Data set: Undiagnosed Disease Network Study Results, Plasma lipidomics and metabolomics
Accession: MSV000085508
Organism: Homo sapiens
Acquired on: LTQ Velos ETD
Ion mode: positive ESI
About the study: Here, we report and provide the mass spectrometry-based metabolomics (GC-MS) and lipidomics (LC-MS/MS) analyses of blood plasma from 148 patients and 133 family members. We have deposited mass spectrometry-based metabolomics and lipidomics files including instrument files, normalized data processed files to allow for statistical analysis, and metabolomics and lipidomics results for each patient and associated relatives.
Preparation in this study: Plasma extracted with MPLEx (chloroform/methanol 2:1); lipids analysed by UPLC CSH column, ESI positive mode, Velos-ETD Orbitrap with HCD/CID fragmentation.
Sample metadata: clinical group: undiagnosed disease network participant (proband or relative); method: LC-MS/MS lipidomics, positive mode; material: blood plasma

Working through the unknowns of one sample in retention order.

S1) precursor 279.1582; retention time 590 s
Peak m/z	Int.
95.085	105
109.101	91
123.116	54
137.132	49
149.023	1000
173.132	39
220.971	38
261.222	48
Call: [M+H]+ of C16H22O4; a weak lead is Dibutyl phthalate, CCCCOC(=O)c1ccccc1C(=O)OCCCC or something close to it. Likely class: Benzene and substituted derivatives.
Fragment ions: m/z 95.085 C7H11+ | m/z 109.101 C8H13+ | m/z 123.116 C9H15+ | m/z 137.132 C10H17+ | m/z 149.023 C8H5O3+
Chance of each structure for C16H22O4 [M+H]+: Dibutyl phthalate, CCCCOC(=O)c1ccccc1C(=O)OCCCC (0.50) | Diisobutyl phthalate, CC(C)COC(=O)c1ccccc1C(=O)OCC(C)C (0.07) | MEHP, CCCCC(CC)COC(=O)c1ccccc1C(=O)O (0.05) | other (0.38)

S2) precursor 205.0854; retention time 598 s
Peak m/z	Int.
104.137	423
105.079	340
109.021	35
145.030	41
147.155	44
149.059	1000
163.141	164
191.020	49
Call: Best ion formula, uncertain: C12H13O3+. A better scan would help confirm this.
Fragment ions: m/z 149.059 C9H9O2+ (C3H4O lost)
Chance of each structure for C12H12O3 [M+H]+: O=CC1=COC=C(CC2=CC=CCC2)O1 (0.11) | other (0.89)

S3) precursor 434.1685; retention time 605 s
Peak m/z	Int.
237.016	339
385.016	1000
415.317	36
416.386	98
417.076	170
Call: Best ion formula, uncertain: C24H24N3O5+. Some main peaks are unassigned, so the spectrum may be mixed.

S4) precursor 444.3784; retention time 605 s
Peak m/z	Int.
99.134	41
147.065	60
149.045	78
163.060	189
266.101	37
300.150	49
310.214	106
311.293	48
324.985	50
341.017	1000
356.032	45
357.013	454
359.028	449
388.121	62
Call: Reads as siloxane background ion.

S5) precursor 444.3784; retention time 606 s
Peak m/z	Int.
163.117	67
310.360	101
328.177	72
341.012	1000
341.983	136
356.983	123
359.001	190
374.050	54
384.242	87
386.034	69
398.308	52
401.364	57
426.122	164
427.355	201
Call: Reads as siloxane background ion. A better scan would help confirm this.

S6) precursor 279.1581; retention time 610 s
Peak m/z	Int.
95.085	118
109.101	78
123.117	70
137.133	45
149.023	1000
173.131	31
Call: Ion C16H23O4+, likely [M+H]+ of C16H22O4; structure open. Likely class: Benzene and substituted derivatives.
Fragment ions: m/z 95.085 C7H11+ | m/z 109.101 C8H13+ | m/z 123.117 C9H15+ | m/z 137.133 C10H17+ | m/z 149.023 C8H5O3+
Chance of each structure for C16H22O4 [M+H]+: Dibutyl phthalate, CCCCOC(=O)c1ccccc1C(=O)OCCCC (0.30) | Diisobutyl phthalate, CC(C)COC(=O)c1ccccc1C(=O)OCC(C)C (0.07) | MEHP, CCCCC(CC)COC(=O)c1ccccc1C(=O)O (0.05) | other (0.58)

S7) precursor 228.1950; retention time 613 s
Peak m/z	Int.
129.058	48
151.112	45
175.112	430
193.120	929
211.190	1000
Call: Best ion formula, uncertain: C13H26NO2+. A better scan would help confirm this. Some main peaks are unassigned, so the spectrum may be mixed.

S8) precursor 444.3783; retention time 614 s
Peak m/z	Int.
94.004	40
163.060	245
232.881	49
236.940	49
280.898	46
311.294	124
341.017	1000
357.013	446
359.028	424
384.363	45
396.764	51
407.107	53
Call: Reads as siloxane background ion.
